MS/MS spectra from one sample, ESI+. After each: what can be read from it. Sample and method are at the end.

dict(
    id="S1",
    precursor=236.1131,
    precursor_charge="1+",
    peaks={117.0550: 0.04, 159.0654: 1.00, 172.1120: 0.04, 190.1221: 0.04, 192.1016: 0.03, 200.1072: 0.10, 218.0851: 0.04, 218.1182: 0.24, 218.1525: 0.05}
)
No confident formula. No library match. Eluted at 131 s.

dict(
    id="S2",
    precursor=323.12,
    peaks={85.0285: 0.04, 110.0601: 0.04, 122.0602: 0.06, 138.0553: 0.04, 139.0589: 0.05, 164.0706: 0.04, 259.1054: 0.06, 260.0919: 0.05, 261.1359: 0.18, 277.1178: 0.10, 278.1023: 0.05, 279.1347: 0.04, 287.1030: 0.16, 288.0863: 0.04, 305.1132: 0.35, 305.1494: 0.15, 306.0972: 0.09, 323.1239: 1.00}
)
By mass alone: 138.0553 C7H8NO2+, 122.0602 C7H8NO+, 110.0601 C6H8NO+, 85.0285 C4H5O2+. No confident formula. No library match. Eluted at 118 s.

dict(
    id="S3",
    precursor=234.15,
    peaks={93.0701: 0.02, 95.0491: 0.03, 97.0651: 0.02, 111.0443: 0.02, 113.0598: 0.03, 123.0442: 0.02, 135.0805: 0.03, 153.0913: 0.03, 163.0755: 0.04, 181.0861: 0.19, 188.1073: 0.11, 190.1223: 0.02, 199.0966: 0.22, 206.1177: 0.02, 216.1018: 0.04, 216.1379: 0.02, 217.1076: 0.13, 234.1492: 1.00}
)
By mass alone: 135.0805 C9H11O+, 123.0442 C7H7O2+, 113.0598 C6H9O2+, 111.0443 C6H7O2+, 97.0651 C6H9O+, 95.0491 C6H7O+, 93.0701 C7H9+. No confident formula. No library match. Eluted at 119 s.

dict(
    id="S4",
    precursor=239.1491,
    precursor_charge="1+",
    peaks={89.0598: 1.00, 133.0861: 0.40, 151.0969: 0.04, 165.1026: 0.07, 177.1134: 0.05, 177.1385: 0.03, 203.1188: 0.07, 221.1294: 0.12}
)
By mass alone: 165.1026 C9H13N2O+, 133.0861 C6H13O3+, 89.0598 C4H9O2+. Often a marker: 133.0861 (polyethylene glycol unit), 89.0598 (polyethylene glycol unit); isomers are possible. No confident formula. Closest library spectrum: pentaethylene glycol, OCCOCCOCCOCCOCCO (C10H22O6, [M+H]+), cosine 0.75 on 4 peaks; too weak to name it. Eluted at 135 s.

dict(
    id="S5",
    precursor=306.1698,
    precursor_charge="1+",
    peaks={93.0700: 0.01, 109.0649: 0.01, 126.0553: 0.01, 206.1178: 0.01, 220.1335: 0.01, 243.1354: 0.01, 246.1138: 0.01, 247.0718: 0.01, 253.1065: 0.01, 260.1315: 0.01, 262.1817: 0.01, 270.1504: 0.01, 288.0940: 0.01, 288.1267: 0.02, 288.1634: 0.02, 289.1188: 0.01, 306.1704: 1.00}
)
By mass alone: 126.0553 C6H8NO2+, 109.0649 C7H9O+, 93.0700 C7H9+. No confident formula. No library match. Eluted at 121 s.

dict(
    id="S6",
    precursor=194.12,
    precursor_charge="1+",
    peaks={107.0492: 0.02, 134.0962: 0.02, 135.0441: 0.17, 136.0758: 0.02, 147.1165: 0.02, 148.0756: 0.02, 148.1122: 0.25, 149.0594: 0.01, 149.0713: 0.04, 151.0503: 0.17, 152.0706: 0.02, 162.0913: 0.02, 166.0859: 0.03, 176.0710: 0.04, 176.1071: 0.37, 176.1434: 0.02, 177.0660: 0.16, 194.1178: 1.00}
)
No confident formula. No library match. Eluted at 128 s.

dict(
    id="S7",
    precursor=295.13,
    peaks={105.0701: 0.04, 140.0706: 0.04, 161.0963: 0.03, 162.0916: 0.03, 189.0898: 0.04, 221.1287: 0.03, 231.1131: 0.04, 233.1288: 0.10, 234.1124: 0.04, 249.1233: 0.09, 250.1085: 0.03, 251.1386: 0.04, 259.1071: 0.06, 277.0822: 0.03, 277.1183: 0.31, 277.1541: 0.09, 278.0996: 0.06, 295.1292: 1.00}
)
By mass alone: 140.0706 C7H10NO2+, 105.0701 C8H9+. No confident formula. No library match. Eluted at 133 s.

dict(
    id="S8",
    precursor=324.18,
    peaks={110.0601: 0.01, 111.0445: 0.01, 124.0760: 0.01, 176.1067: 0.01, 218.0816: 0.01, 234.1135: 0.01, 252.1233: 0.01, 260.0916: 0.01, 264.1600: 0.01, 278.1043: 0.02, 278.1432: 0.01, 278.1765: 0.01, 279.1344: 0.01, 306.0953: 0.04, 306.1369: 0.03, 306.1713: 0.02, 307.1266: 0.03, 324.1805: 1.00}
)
By mass alone: 124.0760 C7H10NO+, 111.0445 C6H7O2+, 110.0601 C6H8NO+. No confident formula. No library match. Eluted at 118 s.

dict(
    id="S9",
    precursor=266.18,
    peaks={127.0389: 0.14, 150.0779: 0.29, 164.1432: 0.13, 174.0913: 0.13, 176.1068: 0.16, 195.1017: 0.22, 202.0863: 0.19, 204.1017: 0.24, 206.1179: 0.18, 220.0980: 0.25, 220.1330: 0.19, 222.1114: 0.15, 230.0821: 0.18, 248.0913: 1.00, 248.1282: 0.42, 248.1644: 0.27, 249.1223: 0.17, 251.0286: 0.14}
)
No confident formula. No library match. Eluted at 123 s.

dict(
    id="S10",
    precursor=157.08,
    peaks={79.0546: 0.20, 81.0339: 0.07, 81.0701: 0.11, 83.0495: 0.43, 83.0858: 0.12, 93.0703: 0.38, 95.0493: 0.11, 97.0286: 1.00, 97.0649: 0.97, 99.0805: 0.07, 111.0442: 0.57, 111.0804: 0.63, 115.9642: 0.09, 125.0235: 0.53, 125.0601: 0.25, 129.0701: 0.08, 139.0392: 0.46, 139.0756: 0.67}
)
By mass alone: 93.0703 C7H9+, 83.0858 C6H11+, 81.0701 C6H9+, 79.0546 C6H7+. No confident formula. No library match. Eluted at 133 s.

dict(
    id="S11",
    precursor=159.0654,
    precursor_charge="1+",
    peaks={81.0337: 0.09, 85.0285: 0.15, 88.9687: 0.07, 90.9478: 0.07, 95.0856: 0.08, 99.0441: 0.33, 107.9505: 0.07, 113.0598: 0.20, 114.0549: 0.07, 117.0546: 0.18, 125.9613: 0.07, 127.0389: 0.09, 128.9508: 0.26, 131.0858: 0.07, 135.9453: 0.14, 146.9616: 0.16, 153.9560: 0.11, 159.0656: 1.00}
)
By mass alone: 117.0546 C5H9O3+, 114.0549 C5H8NO2+, 113.0598 C6H9O2+, 99.0441 C5H7O2+, 85.0285 C4H5O2+, 81.0337 C5H5O+. No confident formula. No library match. Eluted at 133 s.

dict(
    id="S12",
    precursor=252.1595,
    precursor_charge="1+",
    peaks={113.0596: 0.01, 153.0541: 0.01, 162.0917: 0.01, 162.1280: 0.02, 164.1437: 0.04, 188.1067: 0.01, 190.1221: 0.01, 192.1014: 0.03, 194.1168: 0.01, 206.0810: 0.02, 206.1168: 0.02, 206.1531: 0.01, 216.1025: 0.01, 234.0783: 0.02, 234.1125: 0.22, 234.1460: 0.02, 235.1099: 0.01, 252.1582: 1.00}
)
By mass alone: 164.1437 C11H18N+, 162.1280 C11H16N+. No confident formula. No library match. Eluted at 119 s.

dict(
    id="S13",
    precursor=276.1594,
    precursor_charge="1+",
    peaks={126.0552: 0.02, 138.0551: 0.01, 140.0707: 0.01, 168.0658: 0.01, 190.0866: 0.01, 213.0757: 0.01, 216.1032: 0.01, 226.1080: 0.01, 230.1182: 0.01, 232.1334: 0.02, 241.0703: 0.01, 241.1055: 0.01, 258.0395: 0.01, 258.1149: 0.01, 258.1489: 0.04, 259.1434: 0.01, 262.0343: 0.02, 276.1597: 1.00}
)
By mass alone: 168.0658 C8H10NO3+, 140.0707 C7H10NO2+, 138.0551 C7H8NO2+, 126.0552 C6H8NO2+. No confident formula. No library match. Eluted at 124 s.

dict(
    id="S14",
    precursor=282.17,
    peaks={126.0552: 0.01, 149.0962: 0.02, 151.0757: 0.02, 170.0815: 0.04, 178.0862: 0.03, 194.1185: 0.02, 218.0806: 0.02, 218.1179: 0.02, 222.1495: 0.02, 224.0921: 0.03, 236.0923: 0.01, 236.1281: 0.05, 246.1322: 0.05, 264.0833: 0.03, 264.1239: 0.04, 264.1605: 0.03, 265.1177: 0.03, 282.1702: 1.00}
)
By mass alone: 170.0815 C8H12NO3+, 149.0962 C10H13O+, 126.0552 C6H8NO2+. No confident formula. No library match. Eluted at 117 s.

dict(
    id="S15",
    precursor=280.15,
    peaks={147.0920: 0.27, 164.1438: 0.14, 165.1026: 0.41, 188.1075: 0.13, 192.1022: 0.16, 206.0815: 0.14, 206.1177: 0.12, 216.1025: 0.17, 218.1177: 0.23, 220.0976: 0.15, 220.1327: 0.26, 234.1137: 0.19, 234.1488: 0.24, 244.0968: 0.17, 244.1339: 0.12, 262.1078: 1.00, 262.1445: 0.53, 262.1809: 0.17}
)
By mass alone: 165.1026 C9H13N2O+, 164.1438 C11H18N+, 147.0920 C9H11N2+. No confident formula. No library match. Eluted at 127 s.

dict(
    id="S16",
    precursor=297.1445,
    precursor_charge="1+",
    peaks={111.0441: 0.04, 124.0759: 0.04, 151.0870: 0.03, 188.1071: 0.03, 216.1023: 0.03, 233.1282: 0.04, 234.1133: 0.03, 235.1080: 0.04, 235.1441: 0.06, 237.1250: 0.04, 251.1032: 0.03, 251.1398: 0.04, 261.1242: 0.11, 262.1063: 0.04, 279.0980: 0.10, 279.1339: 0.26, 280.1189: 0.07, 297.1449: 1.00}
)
By mass alone: 151.0870 C8H11N2O+, 124.0759 C7H10NO+, 111.0441 C6H7O2+. No confident formula. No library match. Eluted at 132 s.

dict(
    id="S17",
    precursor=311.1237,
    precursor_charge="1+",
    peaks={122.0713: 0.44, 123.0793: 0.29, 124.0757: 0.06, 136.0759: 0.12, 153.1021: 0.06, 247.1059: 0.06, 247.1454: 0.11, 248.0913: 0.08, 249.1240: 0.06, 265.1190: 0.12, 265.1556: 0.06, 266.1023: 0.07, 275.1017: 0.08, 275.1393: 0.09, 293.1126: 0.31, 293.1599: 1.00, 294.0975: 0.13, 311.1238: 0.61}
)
By mass alone: 136.0759 C8H10NO+, 124.0757 C7H10NO+, 122.0713 C6H8N3+. No confident formula. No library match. Eluted at 118 s.

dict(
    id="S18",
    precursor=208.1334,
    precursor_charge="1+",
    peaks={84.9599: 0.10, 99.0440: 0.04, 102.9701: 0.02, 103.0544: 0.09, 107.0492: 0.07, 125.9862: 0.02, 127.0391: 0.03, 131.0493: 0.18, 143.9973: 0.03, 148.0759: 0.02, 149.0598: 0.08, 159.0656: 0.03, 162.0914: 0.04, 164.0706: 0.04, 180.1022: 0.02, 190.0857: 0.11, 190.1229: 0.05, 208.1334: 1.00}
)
By mass alone: 107.0492 C7H7O+, 103.0544 C8H7+, 99.0440 C5H7O2+. No confident formula. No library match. Eluted at 119 s.

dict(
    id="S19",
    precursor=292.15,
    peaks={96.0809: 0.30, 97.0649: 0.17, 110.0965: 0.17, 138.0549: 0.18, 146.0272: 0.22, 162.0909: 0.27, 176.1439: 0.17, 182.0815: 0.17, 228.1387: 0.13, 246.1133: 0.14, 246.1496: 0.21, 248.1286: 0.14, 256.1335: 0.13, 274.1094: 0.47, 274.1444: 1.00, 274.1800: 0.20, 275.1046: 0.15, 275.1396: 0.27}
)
Likely calcium adduct ion: CaC11H28N2O2S+. (p = 0.53). Eluted at 130 s.

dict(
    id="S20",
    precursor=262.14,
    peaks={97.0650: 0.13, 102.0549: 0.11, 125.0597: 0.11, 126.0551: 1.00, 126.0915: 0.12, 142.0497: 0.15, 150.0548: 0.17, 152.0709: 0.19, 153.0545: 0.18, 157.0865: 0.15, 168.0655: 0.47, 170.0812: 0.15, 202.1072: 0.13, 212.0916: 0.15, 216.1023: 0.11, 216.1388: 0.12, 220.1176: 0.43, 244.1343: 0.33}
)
By mass alone: 157.0865 C8H13O3+, 152.0709 C8H10NO2+, 142.0497 C6H8NO3+, 126.0915 C7H12NO+, 126.0551 C6H8NO2+, 125.0597 C7H9O2+, 102.0549 C4H8NO2+, 97.0650 C6H9O+. No confident formula. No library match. Eluted at 117 s.

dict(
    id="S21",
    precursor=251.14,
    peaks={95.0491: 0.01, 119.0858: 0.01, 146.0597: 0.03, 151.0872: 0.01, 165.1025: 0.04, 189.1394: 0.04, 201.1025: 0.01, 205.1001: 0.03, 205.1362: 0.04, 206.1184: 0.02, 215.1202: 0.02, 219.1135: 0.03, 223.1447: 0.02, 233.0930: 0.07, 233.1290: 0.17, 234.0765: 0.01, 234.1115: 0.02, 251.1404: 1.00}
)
By mass alone: 165.1025 C9H13N2O+, 151.0872 C8H11N2O+, 119.0858 C9H11+, 95.0491 C6H7O+. No confident formula. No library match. Eluted at 128 s.

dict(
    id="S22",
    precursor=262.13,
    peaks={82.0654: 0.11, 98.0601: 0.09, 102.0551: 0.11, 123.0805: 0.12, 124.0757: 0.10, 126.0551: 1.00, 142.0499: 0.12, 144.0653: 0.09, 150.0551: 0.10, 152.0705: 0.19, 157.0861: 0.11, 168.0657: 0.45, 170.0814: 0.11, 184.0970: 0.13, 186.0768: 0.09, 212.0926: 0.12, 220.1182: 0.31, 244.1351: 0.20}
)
By mass alone: 170.0814 C8H12NO3+, 157.0861 C8H13O3+, 144.0653 C6H10NO3+, 142.0499 C6H8NO3+, 126.0551 C6H8NO2+, 124.0757 C7H10NO+, 123.0805 C8H11O+, 102.0551 C4H8NO2+, 98.0601 C5H8NO+, 82.0654 C5H8N+. No confident formula. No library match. Eluted at 121 s.

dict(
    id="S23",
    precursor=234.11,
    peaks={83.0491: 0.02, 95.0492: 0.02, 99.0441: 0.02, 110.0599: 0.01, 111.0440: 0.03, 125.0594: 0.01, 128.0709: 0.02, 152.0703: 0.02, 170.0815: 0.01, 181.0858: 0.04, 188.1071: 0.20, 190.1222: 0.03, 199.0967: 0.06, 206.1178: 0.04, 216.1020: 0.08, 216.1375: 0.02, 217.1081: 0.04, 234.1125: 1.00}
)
By mass alone: 170.0815 C8H12NO3+, 128.0709 C6H10NO2+, 111.0440 C6H7O2+, 99.0441 C5H7O2+, 95.0492 C6H7O+, 83.0491 C5H7O+. No confident formula. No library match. Eluted at 123 s.

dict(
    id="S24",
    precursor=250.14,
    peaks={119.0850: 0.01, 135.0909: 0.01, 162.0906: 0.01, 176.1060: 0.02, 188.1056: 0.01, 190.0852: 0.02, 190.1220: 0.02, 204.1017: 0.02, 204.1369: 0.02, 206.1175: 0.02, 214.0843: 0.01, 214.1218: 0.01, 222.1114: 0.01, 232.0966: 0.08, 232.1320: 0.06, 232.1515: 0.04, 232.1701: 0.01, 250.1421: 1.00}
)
No confident formula. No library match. Eluted at 134 s.

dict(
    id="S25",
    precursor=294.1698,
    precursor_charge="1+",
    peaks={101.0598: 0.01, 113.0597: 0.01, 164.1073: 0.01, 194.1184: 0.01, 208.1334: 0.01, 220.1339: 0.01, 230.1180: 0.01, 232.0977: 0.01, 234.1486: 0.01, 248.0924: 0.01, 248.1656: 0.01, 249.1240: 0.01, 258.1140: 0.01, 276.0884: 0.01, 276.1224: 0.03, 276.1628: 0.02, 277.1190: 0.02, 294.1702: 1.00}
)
By mass alone: 164.1073 C10H14NO+, 113.0597 C6H9O2+, 101.0598 C5H9O2+. No confident formula. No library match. Eluted at 121 s.

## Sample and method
Source given for the study: environmental samples
Acquired on: Q Exactive
Run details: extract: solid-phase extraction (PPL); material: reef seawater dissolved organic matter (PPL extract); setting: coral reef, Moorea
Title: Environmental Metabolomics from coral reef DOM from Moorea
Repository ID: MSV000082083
